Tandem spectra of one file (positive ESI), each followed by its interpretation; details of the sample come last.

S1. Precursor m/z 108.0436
50.0153/100
51.0190/19
52.0165/26 C3H2N+ loss of C3H4O
53.0376/30 C4H5+ loss of C2HNO
53.9968/53 C2NO+ loss of C4H6
55.0001/10
55.9336/30
56.0142/22 C2H2NO+ loss of C4H4
61.0059/8
65.0353/19
66.0437/18
75.0104/21
76.0174/19
94.0258/13
Call: C6H6NO+; most likely C6H5NO as [M+H]+. No structure assigned. A better scan would help confirm this. Retention 0.4 min.

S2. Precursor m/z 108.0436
50.0143/100
51.0224/89 C4H3+ loss of C2H3NO
52.0246/10
53.0376/23 C4H5+ loss of C2HNO
53.9727/4
53.9960/53 C2NO+ loss of C4H6
55.0154/17
55.9336/24
62.0123/11
63.0234/8 C5H3+ loss of CH3NO
67.0385/9
68.0162/8
75.0082/3
76.0149/25
78.0325/22 C5H4N+ loss of CH2O
80.0503/27 C5H6N+ loss of CO
Call: C6H6NO+; most likely C6H5NO as [M+H]+. No structure assigned. Retention 0.4 min.

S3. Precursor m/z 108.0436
50.0145/100
51.0228/28 C4H3+ loss of C2H3NO
52.0176/24
53.0114/23
53.0370/10 C4H5+ loss of C2HNO
53.9959/86 C2NO+ loss of C4H6
54.9999/17
55.9316/21
55.9542/10
61.0085/8
62.0144/9
63.0238/17 C5H3+ loss of CH3NO
75.0084/12
76.0133/29
80.0464/9
Call: C6H6NO+; most likely C6H5NO as [M+H]+. No structure assigned. Retention 0.4 min.

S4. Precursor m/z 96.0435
50.0149/38
51.0211/39 C4H3+ loss of CH3NO
52.0173/67 C3H2N+ loss of C2H4O
55.9337/100
Call: C5H6NO+; most likely C5H5NO as [M+H]+. No structure assigned. Retention 0.4 min.
Ranked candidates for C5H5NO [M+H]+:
- 2-Pyridone, O=c1cccc[nH]1: 0.34
- pyran-4-imine, N=c1ccocc1: 0.06
- 4-Pyridinol, O=c1cc[nH]cc1: 0.05
- 3-hydroxypyridine, Oc1cccnc1: 0.03
- none of these: 0.52

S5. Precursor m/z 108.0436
50.0156/100
51.0120/7
51.0207/40
52.0170/93 C3H2N+ loss of C3H4O
52.9997/28
53.0388/22 C4H5+ loss of C2HNO
53.9973/55 C2NO+ loss of C4H6
55.0193/8
55.9329/67
61.0089/25
62.0149/39
64.0186/22 C4H2N+ loss of C2H4O
66.0323/37 C4H4N+ loss of C2H2O
67.0413/5
75.0140/8
80.0469/47
Call: C6H6NO+; most likely C6H5NO as [M+H]+. No structure assigned. Retention 0.4 min.

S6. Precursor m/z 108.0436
50.0147/89
50.0706/4
51.0095/17
51.0195/12
52.0186/13 C3H2N+ loss of C3H4O
52.0271/9
53.0375/31 C4H5+ loss of C2HNO
53.9977/100 C2NO+ loss of C4H6
55.9338/58
60.0002/27
62.0122/14
63.0219/28 C5H3+ loss of CH3NO
65.0355/21
75.0081/15
80.0492/7 C5H6N+ loss of CO
81.9355/16
Call: C6H6NO+; most likely C6H5NO as [M+H]+. No structure assigned. Retention 0.5 min.

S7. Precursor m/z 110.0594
51.0099/49
53.0374/79 C4H5+ loss of C2H3NO
55.9341/100
67.0385/14
80.0467/5
Call: Ion formula C6H8NO+; adduct and structure open. Retention 0.5 min.
Ranked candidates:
- Guvacine, O=C(O)C1=CCCNC1 as [M+H-H2O]+: 0.30
- Isoguvacine, O=C(O)C1=CCNCC1 as [M+H-H2O]+: 0.06
- 4-ethenoxybut-2-enenitrile, C=COCC=CC#N as [M+H]+: 0.06
- none of these: 0.58

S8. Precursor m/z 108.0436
50.0143/48
53.9363/13
53.9958/23 C2NO+ loss of C4H6
55.9335/100
65.0380/17 C5H5+ loss of HNCO
75.0095/27
80.0460/8
Call: C6H6NO+; most likely C6H5NO as [M+H]+. No structure assigned. Retention 0.5 min.
Ranked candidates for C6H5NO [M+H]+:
- Pyridine-3-carbaldehyde, O=Cc1cccnc1: 0.17
- none of these: 0.83

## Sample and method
Sample origin: Antarctic bacteria
MS platform: Agilent QTOF
Preparation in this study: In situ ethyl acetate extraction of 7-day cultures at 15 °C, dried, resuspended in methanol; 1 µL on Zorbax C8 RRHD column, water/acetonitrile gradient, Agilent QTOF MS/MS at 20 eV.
Medium: M2
Treatment: lipopolysaccharide (LPS)
Project: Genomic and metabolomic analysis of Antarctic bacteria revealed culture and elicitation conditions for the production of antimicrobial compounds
